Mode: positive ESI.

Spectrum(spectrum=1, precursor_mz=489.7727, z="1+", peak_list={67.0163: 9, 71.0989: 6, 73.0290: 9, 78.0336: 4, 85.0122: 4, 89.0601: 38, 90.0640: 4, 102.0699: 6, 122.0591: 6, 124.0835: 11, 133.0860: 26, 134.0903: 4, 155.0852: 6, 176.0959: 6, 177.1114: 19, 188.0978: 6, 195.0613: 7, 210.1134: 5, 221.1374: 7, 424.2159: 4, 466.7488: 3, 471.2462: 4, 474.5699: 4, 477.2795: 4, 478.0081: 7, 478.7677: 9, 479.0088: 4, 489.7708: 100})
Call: Unknown. tR 765 s.

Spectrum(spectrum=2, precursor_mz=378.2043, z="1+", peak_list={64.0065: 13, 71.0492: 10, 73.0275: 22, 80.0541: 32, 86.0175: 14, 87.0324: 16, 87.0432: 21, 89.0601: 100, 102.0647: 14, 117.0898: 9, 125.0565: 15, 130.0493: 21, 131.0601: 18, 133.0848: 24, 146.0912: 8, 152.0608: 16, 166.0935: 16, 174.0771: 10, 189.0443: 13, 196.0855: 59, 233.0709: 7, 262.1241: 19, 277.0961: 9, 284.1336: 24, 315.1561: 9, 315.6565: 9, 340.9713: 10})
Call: No annotation. tR 729 s.

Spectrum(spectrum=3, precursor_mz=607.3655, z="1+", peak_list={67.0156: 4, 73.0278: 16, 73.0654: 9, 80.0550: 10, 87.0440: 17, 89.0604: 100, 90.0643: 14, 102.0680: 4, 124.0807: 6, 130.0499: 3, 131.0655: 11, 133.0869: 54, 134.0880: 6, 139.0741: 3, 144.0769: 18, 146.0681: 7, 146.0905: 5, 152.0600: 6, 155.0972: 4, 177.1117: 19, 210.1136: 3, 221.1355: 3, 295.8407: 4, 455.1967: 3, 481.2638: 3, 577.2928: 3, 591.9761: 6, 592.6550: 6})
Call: Likely formula C25H51NO14 ([M+NH4]+, ion C25H55N2O14+). Confidence 0.74. tR 763 s.
Possible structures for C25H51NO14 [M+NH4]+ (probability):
NC(=O)OCCOCCOCCOCCOCCOCCOCCOCCOCCOCCOCCOCCO (in silico) (16%)
something else (84%)
Peaks:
73.0278 = C3H5O2+
73.0654 = C4H9O+
87.0440 = C4H7O2+
89.0604 = C4H9O2+
133.0869 = C6H13O3+
177.1117 = C8H17O4+

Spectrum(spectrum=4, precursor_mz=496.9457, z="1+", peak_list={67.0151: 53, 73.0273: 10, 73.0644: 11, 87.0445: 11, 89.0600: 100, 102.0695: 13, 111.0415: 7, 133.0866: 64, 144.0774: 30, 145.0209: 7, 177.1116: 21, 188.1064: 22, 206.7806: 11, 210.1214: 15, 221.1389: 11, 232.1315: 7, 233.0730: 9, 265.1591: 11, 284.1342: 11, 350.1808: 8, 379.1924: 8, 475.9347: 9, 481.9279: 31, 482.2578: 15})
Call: No confident match or formula. tR 727 s.

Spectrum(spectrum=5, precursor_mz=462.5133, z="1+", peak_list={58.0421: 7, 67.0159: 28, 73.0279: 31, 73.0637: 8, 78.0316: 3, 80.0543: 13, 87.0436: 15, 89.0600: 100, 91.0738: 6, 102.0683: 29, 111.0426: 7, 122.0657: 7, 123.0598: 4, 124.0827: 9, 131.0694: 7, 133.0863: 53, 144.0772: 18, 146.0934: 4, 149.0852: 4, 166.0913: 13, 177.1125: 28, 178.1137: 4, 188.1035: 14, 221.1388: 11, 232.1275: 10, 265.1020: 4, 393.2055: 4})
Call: Unknown. tR 759 s.

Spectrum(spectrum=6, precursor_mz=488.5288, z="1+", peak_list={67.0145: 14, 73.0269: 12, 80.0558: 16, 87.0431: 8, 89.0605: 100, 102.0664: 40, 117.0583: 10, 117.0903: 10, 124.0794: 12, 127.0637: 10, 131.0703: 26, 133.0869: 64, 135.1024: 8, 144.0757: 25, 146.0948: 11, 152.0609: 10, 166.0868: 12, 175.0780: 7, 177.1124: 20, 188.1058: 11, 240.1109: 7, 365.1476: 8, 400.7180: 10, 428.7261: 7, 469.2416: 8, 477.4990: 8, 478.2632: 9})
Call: Unknown. tR 767 s.

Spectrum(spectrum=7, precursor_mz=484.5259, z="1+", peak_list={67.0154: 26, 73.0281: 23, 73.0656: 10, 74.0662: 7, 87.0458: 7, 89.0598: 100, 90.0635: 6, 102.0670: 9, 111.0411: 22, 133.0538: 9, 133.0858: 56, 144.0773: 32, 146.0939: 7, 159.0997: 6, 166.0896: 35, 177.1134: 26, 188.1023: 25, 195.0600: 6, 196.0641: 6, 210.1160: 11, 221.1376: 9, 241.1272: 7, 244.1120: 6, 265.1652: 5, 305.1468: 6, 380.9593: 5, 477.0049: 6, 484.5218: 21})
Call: No confident match or formula. tR 765 s.

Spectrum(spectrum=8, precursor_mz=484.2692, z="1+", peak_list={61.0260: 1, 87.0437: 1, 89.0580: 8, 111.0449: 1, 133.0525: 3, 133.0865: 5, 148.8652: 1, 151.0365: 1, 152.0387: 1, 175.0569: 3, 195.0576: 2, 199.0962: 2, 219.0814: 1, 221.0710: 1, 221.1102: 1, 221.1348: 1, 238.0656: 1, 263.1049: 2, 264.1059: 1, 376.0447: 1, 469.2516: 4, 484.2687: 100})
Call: No annotation. tR 721 s.

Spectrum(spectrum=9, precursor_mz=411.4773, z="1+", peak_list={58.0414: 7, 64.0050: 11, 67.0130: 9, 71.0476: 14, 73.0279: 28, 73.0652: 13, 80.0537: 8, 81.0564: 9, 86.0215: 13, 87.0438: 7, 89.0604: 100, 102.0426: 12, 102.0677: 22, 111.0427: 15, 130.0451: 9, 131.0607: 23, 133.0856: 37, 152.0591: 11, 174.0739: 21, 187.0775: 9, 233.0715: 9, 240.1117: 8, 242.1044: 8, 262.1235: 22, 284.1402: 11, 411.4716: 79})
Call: Unknown. tR 742 s.

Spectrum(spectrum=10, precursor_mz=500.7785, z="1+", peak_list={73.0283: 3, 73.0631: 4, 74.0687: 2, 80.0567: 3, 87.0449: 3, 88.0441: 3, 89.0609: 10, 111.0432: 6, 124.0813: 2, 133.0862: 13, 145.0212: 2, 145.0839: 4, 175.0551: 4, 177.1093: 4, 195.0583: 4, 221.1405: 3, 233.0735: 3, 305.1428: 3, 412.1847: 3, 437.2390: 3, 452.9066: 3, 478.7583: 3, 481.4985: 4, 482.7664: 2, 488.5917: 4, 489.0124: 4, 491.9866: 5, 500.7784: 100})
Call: Mass differences fit H2O to 482.7664. tR 767 s.

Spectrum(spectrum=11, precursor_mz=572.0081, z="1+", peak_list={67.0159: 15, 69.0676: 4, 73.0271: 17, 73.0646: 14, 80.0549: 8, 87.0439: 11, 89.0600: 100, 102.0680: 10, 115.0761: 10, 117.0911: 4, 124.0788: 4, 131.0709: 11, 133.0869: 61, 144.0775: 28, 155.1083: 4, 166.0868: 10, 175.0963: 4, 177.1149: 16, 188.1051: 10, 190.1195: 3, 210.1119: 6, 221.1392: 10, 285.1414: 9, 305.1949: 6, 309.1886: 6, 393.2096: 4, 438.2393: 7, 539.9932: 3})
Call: Not annotated. tR 759 s.

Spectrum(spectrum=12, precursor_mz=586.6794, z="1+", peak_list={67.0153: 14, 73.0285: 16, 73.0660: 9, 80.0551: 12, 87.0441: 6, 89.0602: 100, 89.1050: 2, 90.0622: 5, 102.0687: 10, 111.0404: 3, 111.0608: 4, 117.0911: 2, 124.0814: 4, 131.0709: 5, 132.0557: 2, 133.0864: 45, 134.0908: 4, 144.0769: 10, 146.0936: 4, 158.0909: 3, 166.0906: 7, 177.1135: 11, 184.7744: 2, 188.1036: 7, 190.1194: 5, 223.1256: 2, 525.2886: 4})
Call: Unassigned. tR 754 s.

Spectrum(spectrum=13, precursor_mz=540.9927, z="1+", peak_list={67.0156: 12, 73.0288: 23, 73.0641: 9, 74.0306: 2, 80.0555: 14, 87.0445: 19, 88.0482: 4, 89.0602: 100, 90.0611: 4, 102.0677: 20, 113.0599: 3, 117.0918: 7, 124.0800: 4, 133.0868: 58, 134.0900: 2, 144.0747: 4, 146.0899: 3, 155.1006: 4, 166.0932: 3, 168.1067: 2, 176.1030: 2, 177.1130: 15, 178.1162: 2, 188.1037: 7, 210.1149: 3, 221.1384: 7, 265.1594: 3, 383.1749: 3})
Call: No confident match or formula. tR 743 s.

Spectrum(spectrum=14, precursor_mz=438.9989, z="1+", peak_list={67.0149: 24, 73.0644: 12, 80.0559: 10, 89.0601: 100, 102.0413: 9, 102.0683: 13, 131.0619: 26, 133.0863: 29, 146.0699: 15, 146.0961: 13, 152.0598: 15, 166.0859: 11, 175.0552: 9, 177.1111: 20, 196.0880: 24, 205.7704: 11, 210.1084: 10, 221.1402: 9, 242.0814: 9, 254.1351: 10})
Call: Unassigned. tR 751 s.

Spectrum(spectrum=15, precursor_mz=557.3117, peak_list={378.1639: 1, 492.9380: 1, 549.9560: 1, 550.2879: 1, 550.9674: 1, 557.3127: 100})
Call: Best ion formula, uncertain: C32H45O8+. tR 742 s.

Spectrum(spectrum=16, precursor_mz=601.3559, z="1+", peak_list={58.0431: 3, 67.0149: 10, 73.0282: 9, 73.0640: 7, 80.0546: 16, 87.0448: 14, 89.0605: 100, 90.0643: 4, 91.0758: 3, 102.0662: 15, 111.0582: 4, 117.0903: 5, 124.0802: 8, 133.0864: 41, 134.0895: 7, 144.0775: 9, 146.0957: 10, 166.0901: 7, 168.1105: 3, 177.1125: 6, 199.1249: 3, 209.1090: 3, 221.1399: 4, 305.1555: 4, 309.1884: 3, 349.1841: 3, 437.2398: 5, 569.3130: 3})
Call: No confident match or formula. tR 761 s.

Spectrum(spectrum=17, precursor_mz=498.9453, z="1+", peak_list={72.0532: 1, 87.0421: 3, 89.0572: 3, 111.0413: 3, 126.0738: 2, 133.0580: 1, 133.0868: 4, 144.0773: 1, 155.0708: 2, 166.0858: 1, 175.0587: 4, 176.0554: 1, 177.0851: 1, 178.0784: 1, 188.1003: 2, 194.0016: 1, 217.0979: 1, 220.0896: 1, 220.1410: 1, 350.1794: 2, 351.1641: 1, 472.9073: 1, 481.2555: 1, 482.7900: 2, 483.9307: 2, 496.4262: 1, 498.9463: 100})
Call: Unassigned. tR 725 s.

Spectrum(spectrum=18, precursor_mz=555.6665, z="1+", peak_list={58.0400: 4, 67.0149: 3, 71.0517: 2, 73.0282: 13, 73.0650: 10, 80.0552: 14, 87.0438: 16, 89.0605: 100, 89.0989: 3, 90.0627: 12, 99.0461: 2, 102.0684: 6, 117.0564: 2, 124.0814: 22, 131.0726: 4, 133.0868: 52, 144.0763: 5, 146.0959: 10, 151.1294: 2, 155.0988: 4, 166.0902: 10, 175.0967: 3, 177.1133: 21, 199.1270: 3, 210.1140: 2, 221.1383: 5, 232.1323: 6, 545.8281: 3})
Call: Unassigned. tR 746 s.

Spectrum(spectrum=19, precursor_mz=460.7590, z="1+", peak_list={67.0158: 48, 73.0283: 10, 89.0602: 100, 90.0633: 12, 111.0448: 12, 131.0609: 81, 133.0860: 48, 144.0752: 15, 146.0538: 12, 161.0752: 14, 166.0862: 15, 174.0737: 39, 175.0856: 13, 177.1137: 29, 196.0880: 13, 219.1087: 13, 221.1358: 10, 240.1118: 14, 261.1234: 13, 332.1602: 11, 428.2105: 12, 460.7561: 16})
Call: No confident match or formula. tR 758 s.

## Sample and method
Sample origin: Mus musculus
Instrument: 6545 Q-TOF LC/MS
Preparation in this study: BALF extracted with chloroform-methanol-water (1:3:1); LC-MS/MS on Agilent 6545 Q-TOF, Poroshell 120 SB-C18 column (2.1x100 mm, 2.7 um), positive mode.
Run details: extract: chloroform-methanol-water (1:3:1); health: ARDS model; material: bronchoalveolar lavage fluid; latitude and longitude as deposited: 40.00 N, 83.02 W; treatment: LPS ARDS plus IL4 engineered EVs
Data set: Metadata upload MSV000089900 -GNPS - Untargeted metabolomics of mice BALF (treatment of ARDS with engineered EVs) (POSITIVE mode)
